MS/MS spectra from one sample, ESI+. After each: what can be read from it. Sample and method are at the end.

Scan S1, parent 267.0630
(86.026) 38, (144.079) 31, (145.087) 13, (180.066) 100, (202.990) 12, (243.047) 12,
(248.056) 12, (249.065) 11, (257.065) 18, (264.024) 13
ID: Ion formula probably C14H12NaO4+. Another ion of the same compound would help confirm this. Some main peaks are unassigned, so the spectrum may be mixed. It comes off at 4.7 min.

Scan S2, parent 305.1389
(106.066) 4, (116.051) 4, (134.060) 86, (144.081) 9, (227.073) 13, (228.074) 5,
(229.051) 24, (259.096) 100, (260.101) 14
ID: Composition C17H21O5+; not identified further. This scan alone may not settle the call. Some main peaks are unassigned, so the spectrum may be mixed. It comes off at 5.2 min.

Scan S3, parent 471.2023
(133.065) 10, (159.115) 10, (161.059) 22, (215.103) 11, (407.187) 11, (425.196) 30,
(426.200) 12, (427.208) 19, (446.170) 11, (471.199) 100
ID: Composition C26H31O8+; not identified further. This scan alone may not settle the call. It comes off at 4.9 min.

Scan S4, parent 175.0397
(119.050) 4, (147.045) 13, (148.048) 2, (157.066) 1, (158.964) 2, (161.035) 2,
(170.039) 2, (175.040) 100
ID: Composition C10H7O3+; not identified further. This scan alone may not settle the call. It comes off at 5.5 min.
Annotated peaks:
  119.050: C8H7O+ (C2O2 lost)
  147.045: C9H7O2+ (CO lost)
  175.040: precursor

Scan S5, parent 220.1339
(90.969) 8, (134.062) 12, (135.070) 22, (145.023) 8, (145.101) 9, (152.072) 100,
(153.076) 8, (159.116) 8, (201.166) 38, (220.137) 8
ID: Composition C13H18NO2+; not identified further. This scan alone may not settle the call. It comes off at 5.6 min.
Annotated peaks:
  145.101: C11H13+ (C2H5NO2 lost)
  152.072: C8H10NO2+ (C5H8 lost)
  159.116: C12H15+ (CH3NO2 lost)

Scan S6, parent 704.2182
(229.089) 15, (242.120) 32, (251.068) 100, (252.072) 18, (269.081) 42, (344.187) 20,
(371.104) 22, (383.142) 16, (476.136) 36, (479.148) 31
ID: Ion formula probably C33H38NO16+. It comes off at 5.5 min.
Annotated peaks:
  242.120: C15H16NO2+
  269.081: C16H13O4+
  344.187: C20H26NO4+
  383.142: C29H19O+
  476.136: C26H22NO8+
  479.148: C30H23O6+

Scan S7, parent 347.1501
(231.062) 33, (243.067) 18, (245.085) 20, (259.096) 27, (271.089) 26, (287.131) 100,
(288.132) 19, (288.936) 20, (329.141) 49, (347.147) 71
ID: Likely formula C19H22O6 ([M+H]+, ion C19H23O6+). This scan alone may not settle the call. It comes off at 5.2 min.
Annotated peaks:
  243.067: C14H11O4+
  259.096: C15H15O4+ (C4H8O2 lost)
  287.131: C17H19O4+ (C2H4O2 lost)
  329.141: C19H21O5+ (H2O lost)
  347.147: precursor
Candidates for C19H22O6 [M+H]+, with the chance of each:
  COc1cc2c(c3oc(=O)c(CCC(=O)O)c(C)c13)CCC(C)(C)O2: 0.15
  none of these: 0.85

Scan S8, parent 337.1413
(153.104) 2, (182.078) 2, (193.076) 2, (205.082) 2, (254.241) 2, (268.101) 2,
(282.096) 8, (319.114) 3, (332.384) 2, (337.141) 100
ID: Composition C19H22NaO4+; not identified further. Another ion of the same compound would help confirm this. It comes off at 4.8 min.

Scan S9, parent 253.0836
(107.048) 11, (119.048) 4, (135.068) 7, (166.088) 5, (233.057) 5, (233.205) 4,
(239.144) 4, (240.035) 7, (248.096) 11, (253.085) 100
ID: Ion formula probably C14H14NaO3+. It comes off at 4.8 min.

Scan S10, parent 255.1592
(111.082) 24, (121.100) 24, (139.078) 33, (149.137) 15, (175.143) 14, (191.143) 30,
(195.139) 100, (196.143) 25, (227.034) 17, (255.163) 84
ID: Precursor loses C2H4O2 to 195.139, CH2O2 + H2O to 191.143. By mass alone: 111.082 C7H11O+. No confident formula. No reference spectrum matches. It comes off at 4.8 min.

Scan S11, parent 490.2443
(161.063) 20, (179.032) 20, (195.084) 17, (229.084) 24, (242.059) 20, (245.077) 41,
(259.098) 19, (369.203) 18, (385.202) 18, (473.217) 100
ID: Ion formula probably C26H36NO8+. This scan alone may not settle the call. It comes off at 4.7 min.

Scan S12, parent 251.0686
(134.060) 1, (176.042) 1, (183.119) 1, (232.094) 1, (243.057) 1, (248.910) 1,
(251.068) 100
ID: Ion formula probably C14H12NaO3+. This scan alone may not settle the call. It comes off at 5.4 min.

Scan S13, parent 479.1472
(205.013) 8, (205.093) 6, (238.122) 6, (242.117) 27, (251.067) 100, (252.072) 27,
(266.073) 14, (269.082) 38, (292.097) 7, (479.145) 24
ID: Composition C28H24NaO6+; not identified further. This scan alone may not settle the call. It comes off at 5.6 min.
Annotated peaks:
  251.067: C14H12NaO3+
  479.145: precursor

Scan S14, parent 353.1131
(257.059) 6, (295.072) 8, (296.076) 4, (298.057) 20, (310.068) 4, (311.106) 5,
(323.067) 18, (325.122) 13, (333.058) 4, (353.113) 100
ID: Ion formula probably C19H17N2O5+. It comes off at 4.8 min.
Annotated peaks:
  295.072: C16H11N2O4+ (C3H6O lost)
  311.106: C17H15N2O4+ (C2H2O lost)
  323.067: C17H11N2O5+ (C2H6 lost)
  325.122: C18H17N2O4+ (CO lost)
  353.113: precursor

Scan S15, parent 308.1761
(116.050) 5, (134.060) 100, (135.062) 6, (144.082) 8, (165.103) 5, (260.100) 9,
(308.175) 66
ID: [M+H]+ of C19H21N3O, probably Evodiamide, CNc1ccccc1C(=O)N(C)CCc1c[nH]c2ccccc12. It comes off at 5.2 min.
Annotated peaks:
  116.050: C8H6N+ (*c1c[nH]c2ccccc12)
  134.060: C8H8NO+ (*C(=O)c1ccccc1NC)
  144.082: C10H10N+ (*CCc1c[nH]c2ccccc12)
  165.103: C9H13N2O+ (*N(C)C(=O)c1ccccc1NC)
  308.175: precursor
Candidates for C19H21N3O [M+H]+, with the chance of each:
  Evodiamide, CNc1ccccc1C(=O)N(C)CCc1c[nH]c2ccccc12: 0.74
  none of these: 0.26

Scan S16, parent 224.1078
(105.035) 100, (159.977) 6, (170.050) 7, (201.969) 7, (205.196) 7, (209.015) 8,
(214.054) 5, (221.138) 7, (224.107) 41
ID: Composition C15H14NO+; not identified further. This scan alone may not settle the call. Some main peaks are unassigned, so the spectrum may be mixed. It comes off at 4.7 min.

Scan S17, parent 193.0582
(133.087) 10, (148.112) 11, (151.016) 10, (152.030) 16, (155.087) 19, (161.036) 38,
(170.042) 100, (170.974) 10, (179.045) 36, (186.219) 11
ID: Likely calcium adduct ion: CaC6H17O2S+. It comes off at 5.4 min.

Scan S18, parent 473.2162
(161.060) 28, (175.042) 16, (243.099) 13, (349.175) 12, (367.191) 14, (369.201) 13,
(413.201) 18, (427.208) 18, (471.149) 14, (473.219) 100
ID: Ion formula probably C26H33O8+. This scan alone may not settle the call. It comes off at 4.7 min.

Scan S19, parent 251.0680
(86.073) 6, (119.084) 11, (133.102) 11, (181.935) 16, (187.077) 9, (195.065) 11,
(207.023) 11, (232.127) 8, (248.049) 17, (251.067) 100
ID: Composition C14H12NaO3+; not identified further. Another ion of the same compound would help confirm this. It comes off at 4.7 min.

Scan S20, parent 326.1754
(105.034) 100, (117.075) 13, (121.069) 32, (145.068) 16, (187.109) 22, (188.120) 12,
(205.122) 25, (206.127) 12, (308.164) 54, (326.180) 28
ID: Likely formula C20H23NO3 ([M+H]+, ion C20H24NO3+). This scan alone may not settle the call. It comes off at 5.3 min.
Annotated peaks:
  105.034: C7H5O+
  205.122: C13H17O2+
  308.164: C20H22NO2+ (H2O lost)

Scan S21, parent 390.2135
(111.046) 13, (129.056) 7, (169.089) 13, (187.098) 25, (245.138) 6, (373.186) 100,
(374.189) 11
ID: Ion formula probably C19H28N5O4+. This scan alone may not settle the call. It comes off at 5.3 min.
Annotated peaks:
  129.056: C6H9O3+
  373.186: C19H25N4O4+ (NH3 lost)

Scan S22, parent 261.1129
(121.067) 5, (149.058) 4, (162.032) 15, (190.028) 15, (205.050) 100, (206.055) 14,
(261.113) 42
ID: Likely formula C15H16O4 ([M+H]+, ion C15H17O4+). This scan alone may not settle the call. It comes off at 5.1 min.
Annotated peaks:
  205.050: C11H9O4+ (C4H8 lost)

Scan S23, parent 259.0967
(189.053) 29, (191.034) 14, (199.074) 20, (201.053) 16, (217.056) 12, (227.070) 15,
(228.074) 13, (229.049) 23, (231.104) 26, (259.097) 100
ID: Likely formula C15H14O4 ([M+H]+, ion C15H15O4+). It comes off at 4.9 min.

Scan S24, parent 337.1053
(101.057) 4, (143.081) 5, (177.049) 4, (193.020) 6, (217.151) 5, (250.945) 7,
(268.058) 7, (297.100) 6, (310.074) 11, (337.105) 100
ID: Composition C18H18NaO5+; not identified further. Another ion of the same compound would help confirm this. It comes off at 5.1 min.

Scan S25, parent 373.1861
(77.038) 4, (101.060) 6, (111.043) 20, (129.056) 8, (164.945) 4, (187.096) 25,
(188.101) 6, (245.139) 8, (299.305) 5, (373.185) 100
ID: Composition C18H29O8+; not identified further. This scan alone may not settle the call. It comes off at 5.2 min.
Annotated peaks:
  77.038: C6H5+
  101.060: C5H9O2+
  111.043: C6H7O2+
  129.056: C6H9O3+
  187.096: C9H15O4+
  245.139: C12H21O5+
  373.185: precursor

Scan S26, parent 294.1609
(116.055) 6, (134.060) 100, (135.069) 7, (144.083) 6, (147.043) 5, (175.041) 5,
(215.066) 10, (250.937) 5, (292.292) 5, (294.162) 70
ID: Ion formula probably C18H20N3O+. It comes off at 5.3 min.
Annotated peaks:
  134.060: C8H8NO+
  294.162: precursor
Candidates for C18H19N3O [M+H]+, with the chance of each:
  N-[2-(1H-indol-3-yl)ethyl]-2-(methylamino)benzamide, CNc1ccccc1C(=O)NCCc1c[nH]c2ccccc12: 0.19
  none of these: 0.81

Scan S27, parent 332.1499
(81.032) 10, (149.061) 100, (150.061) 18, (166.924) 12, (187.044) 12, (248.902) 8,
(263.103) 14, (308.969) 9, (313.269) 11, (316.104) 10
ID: Ion formula probably C18H22NO5+. It comes off at 4.9 min.
Annotated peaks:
  149.061: C9H9O2+

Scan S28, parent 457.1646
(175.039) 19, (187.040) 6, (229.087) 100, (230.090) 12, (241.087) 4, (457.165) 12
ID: Ion formula probably C28H25O6+. Another ion of the same compound would help confirm this. It comes off at 4.7 min.
Annotated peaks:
  175.039: C10H7O3+
  187.040: C11H7O3+
  229.087: C14H13O3+
  241.087: C15H13O3+
  457.165: precursor

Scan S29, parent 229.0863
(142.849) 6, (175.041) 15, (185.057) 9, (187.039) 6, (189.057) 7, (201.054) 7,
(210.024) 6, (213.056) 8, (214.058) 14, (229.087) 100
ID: Composition C14H13O3+; not identified further. It comes off at 5.3 min.

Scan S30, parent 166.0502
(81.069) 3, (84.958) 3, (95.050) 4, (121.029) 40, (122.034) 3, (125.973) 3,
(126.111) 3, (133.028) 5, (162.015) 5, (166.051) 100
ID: Ion formula probably C8H8NO3+. This scan alone may not settle the call. It comes off at 5.4 min.
Annotated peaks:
  95.050: C6H7O+ (C2HNO2 lost)
  121.029: C7H5O2+ (CH3NO lost)
  166.051: precursor

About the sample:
Species: Citrus sinensis
MS platform: maXis 4G
Preparation in this study: Ethanol extraction of leaf, budwood and root tissue; LC-MS/MS on a Bruker maXis 4G qTOF; ethanol blanks run on plates.
Genotype: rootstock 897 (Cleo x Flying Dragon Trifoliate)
Disease rating: 2
Strain: Ruby Red scion
Extract: ethanol
Setting: orchard grove
Material: Roots
Health: Survivor
Project: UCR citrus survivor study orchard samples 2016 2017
